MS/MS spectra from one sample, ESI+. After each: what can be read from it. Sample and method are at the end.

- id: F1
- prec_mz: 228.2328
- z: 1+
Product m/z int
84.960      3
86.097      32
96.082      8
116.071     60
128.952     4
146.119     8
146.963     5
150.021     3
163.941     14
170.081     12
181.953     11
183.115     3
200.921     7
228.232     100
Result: Tentative composition C14H30NO+. This scan alone may not settle the call. Retention 0.9 min.

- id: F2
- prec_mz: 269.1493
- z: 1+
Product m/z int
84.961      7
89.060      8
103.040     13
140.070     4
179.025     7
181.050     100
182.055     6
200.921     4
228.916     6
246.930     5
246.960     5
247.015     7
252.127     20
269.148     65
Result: By mass alone: 89.060 C4H9O2+. Candidate ion formulas, none certain: C13H21N2O4+ (33% of fragment height). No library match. Retention 0.9 min.

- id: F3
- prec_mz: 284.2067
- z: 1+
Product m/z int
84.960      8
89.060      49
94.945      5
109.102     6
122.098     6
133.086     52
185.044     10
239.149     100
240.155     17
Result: Tentatively 3,6,9,12,15-Pentaoxaheptadecan-1-ol, CCOCCOCCOCCOCCOCCO (C12H26O6, [M+NH4]+). Likely class: Organooxygen compounds. Confidence 0.53. Retention 0.9 min.
Possible structures for C12H26O6 [M+NH4]+ (probability): 3,6,9,12,15-Pentaoxaheptadecan-1-ol, CCOCCOCCOCCOCCOCCO: 0.53; other: 0.47
Annotated peaks: 89.060 C4H9O2+; 109.102 C8H13+; 133.086 C6H13O3+; 239.149 C10H23O6+ (loss of C2H7N)

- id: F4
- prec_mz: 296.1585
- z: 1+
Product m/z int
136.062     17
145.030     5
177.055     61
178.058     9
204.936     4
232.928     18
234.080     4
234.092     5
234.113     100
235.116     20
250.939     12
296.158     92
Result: Composition C12H23N3NaO4+; not identified further. Another ion of the same compound would help confirm this. Retention 0.9 min.

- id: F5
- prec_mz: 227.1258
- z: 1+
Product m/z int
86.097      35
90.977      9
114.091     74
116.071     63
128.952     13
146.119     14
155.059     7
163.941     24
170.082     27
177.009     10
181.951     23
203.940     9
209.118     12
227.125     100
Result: By mass alone: 170.082 C8H12NO3+, 86.097 C5H12N+. Commonly read as 86.097 (leucine or isoleucine immonium), though other structures fit. No formula scored well. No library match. Retention 1.0 min.

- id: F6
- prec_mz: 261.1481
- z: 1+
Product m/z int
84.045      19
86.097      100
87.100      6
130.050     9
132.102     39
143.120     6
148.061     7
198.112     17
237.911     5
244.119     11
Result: By mass alone: 86.097 C5H12N+, 84.045 C4H6NO+. Commonly read as 86.097 (leucine or isoleucine immonium), 84.045 (glutamate or glutamine fragment), though other structures fit. No formula scored well. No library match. Retention 1.0 min.

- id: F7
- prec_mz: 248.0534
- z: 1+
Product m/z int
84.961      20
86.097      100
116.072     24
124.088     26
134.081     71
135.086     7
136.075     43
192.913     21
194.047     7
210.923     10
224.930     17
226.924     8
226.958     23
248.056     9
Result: Tentative composition C10H11NNaO5+. Another ion of the same compound would help confirm this. Much of the strong signal is not assigned to this ion. Retention 1.0 min.

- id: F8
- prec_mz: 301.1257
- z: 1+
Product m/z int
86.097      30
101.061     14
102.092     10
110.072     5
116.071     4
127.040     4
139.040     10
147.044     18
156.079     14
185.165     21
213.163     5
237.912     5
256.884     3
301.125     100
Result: By mass alone: 86.097 C5H12N+. Commonly read as 86.097 (leucine or isoleucine immonium), though other structures fit. No formula scored well. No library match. Retention 1.0 min.

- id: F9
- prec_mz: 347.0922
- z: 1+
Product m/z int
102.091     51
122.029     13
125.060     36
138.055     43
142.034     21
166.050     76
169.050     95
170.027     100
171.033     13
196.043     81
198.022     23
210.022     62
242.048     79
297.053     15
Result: C13H19N2O7S+; most likely C13H18N2O7S as [M+H]+. No structure assigned. This scan alone may not settle the call. Confidence 0.73. Retention 1.0 min.
Annotated peaks: 102.091 C5H12NO+; 125.060 C7H9O2+; 138.055 C7H8NO2+; 142.034 C2H8NO6+; 166.050 C8H8NO3+; 169.050 C8H9O4+; 170.027 C7H8NO2S+; 196.043 C9H10NO2S+; 198.022 C8H8NO3S+; 210.022 C9H8NO3S+; 242.048 C10H12NO4S+; 297.053 C12H13N2O5S+ (loss of CH6O2)

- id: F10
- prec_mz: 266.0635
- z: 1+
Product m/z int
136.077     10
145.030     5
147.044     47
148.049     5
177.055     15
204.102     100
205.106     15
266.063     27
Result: Tentative composition C10H13NNaO6+. Another ion of the same compound would help confirm this. Much of the strong signal is not assigned to this ion. Retention 1.0 min.

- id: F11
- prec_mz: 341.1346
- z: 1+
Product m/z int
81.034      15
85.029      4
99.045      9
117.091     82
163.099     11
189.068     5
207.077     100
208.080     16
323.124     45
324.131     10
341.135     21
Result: Tentative composition C15H21N2O7+. Confidence 0.61. Retention 1.0 min.
Annotated peaks: 81.034 C5H5O+; 85.029 C4H5O2+; 99.045 C5H7O2+; 117.091 C6H13O2+; 163.099 C10H13NO+•; 207.077 C10H11N2O3+; 323.124 C15H19N2O6+ (loss of H2O); 341.135 C15H21N2O7+ (precursor)

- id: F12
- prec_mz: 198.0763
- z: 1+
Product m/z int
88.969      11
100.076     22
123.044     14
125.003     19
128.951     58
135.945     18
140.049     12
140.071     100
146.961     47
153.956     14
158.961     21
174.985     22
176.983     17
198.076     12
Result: Tentative composition C9H12NO4+. This scan alone may not settle the call. Much of the strong signal is not assigned to this ion. Retention 1.0 min.

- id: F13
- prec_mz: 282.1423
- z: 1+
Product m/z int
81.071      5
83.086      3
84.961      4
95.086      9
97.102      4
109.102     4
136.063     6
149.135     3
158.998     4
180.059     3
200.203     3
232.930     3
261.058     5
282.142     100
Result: By mass alone: 97.102 C7H13+, 95.086 C7H11+, 83.086 C6H11+, 81.071 C6H9+. No formula scored well. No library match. Retention 1.0 min.

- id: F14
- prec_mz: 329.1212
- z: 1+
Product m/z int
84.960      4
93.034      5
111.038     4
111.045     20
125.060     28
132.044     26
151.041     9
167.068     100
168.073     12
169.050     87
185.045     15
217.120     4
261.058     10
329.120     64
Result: C13H22NaO8+; most likely C13H22O8 as [M+Na]+. No structure assigned. Confidence 0.82. Retention 1.0 min.
Annotated peaks: 93.034 C6H5O+; 125.060 C7H9O2+; 167.068 C7H12NaO3+; 169.050 C8H9O4+; 185.045 C8H9O5+; 217.120 C12H18NaO2+; 261.058 C8H14NaO8+ (loss of C5H8); 329.120 C13H22NaO8+ (precursor)

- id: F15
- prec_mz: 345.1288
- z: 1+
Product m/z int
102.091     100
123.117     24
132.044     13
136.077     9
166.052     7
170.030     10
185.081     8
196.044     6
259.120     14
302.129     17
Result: By mass alone: 123.117 C9H15+, 102.091 C5H12NO+. No formula scored well. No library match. Retention 1.1 min.

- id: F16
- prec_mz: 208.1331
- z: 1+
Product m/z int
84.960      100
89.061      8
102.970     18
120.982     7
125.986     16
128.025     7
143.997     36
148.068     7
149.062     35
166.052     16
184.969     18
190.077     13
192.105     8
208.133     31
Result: Tentative composition C12H18NO2+. Much of the strong signal is not assigned to this ion. Retention 1.1 min.

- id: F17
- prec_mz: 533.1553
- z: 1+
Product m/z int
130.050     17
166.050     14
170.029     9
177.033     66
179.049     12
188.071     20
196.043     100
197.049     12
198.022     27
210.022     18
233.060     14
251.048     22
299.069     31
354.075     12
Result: C20H29N4O11S+; most likely C20H28N4O11S as [M+H]+. No structure assigned. Likely class: Carboxylic acids and derivatives. Confidence 0.80. Retention 1.1 min.
Annotated peaks: 130.050 C5H8NO3+; 166.050 C8H8NO3+; 170.029 C3H8NO7+; 188.071 C11H10NO2+; 196.043 C9H10NO2S+; 198.022 C8H8NO3S+; 210.022 C9H8NO3S+; 299.069 C12H15N2O5S+; 354.075 C14H16N3O6S+

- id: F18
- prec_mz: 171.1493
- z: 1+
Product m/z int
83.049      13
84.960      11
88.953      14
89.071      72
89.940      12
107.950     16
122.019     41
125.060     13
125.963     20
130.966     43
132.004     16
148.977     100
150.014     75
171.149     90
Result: Tentative composition C9H19N2O+. This scan alone may not settle the call. Much of the strong signal is not assigned to this ion. Retention 1.1 min.

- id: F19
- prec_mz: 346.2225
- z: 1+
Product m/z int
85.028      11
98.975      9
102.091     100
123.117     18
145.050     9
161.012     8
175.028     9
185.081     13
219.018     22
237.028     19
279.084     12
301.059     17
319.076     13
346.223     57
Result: Tentative composition C17H32NO6+. Confidence 0.64. Retention 1.2 min.
Annotated peaks: 85.028 C4H5O2+; 102.091 C5H12NO+; 123.117 C9H15+; 145.050 C6H9O4+; 185.081 C9H13O4+; 346.223 C17H32NO6+ (precursor)

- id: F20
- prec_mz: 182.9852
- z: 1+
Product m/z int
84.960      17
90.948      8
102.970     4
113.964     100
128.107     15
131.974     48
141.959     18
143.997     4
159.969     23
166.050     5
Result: Reads as inorganic or metal-containing ion. Confidence 0.80. Retention 1.2 min.

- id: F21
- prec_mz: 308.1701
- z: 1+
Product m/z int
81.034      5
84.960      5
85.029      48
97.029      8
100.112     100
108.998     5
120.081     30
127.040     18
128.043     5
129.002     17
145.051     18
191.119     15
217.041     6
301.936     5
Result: C13H26NO7+; most likely C13H25NO7 as [M+H]+. No structure assigned. This scan alone may not settle the call. Confidence 0.80. Retention 1.2 min.
Annotated peaks: 81.034 C5H5O+; 85.029 C4H5O2+; 97.029 C5H5O2+; 100.112 C6H14N+; 120.081 C8H10N+

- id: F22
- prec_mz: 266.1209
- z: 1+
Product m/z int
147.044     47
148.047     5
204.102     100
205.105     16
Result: C14H20NO2S+; most likely C14H20NO2S as [M]+. No structure assigned. Confidence 0.87. Retention 1.2 min.
Possible structures for C14H20NO2S [M]+ (probability): C[S+](C)CCCNC(=O)C=Cc1ccc(O)cc1 (in silico): 0.24; other: 0.76
Annotated peaks: 147.044 C9H7O2+; 204.102 C12H14NO2+ (loss of C2H6S)

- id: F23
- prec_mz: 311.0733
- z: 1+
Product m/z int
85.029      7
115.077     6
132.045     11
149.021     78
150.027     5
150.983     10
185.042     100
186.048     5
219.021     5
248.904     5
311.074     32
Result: C12H16NaO8+; most likely C12H16O8 as [M+Na]+. No structure assigned. Confidence 0.82. Retention 1.2 min.
Annotated peaks: 85.029 C4H5O2+; 149.021 C6H6NaO3+; 185.042 C6H10NaO5+; 311.074 C12H16NaO8+ (precursor)

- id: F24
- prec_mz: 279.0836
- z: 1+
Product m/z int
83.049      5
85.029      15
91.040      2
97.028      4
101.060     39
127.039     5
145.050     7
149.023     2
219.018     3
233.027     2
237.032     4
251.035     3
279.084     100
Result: [M+Na]+ of C12H16O6; a weak lead is phenylglucoside, OCC1OC(Oc2ccccc2)C(O)C(O)C1O or something close to it. Another ion of the same compound would help confirm this. Confidence 0.54. Retention 1.2 min.
Annotated peaks: 83.049 C5H7O+; 85.029 C4H5O2+; 91.040 C3H7O3+; 97.028 C5H5O2+; 101.060 C5H9O2+; 127.039 C6H7O3+; 145.050 C6H9O4+; 149.023 C8H5O3+; 279.084 C12H16NaO6+ (precursor)

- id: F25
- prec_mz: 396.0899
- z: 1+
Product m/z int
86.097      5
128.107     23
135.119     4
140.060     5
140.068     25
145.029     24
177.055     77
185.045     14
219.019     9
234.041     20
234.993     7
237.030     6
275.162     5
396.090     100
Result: Tentative composition C15H19NNaO10+. This scan alone may not settle the call. Confidence 0.76. Retention 1.2 min.
Possible structures for C15H19NO10 [M+Na]+ (probability): DIMBOA + O-Hex, COc1ccc2c(c1)OC(OC1OC(CO)C(O)C(O)C1O)C(=O)N2O: 0.20; other: 0.80
Annotated peaks: 86.097 C5H12N+; 128.107 C7H14NO+; 140.068 C5H11NNaO2+; 145.029 C9H5O2+; 177.055 C10H9O3+; 185.045 C8H9O5+; 234.041 C11H8NO5+; 396.090 C15H19NNaO10+ (precursor)

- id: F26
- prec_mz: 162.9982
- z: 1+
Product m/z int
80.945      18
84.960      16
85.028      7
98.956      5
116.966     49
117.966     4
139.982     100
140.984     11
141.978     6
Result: Reads as inorganic or metal-containing ion. Confidence 0.80. Retention 1.2 min.

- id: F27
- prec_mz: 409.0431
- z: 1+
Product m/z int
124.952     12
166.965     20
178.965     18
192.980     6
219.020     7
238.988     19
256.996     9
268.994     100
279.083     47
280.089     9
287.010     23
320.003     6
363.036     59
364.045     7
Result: Neutral losses: CH2O2 to 363.036. No formula scored well. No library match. Retention 1.2 min.

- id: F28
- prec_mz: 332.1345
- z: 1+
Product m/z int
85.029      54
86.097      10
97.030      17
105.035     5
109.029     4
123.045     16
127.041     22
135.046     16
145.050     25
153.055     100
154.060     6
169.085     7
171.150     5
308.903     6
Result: Tentative composition C14H22NO8+. This scan alone may not settle the call. Confidence 0.89. Retention 1.2 min.
Annotated peaks: 85.029 C4H5O2+; 86.097 C5H12N+; 109.029 C6H5O2+; 145.050 C6H9O4+; 153.055 C8H9O3+; 169.085 C9H13O3+

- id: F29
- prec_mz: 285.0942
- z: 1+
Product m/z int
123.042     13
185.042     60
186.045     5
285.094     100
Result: Tentative composition C11H18NaO7+. Confidence 0.60. Retention 1.2 min.
Possible structures for C11H18O7 [M+Na]+ (probability): CC(C)=CC(=O)OC1OC(CO)C(O)C(O)C1O: 0.12; CC=C(C)C(=O)OC1OC(CO)C(O)C(O)C1O (in silico): 0.05; other: 0.83
Annotated peaks: 123.042 C5H8NaO2+; 185.042 C6H10NaO5+; 285.094 C11H18NaO7+ (precursor)

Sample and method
Species: Zea mays with Bacillus subtilis
Mass spectrometer: Q-Exactive
Preparation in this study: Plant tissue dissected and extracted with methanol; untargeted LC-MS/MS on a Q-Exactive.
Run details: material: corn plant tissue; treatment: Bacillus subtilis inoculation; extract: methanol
Data set: Corn-Bacillus Interaction V
MassIVE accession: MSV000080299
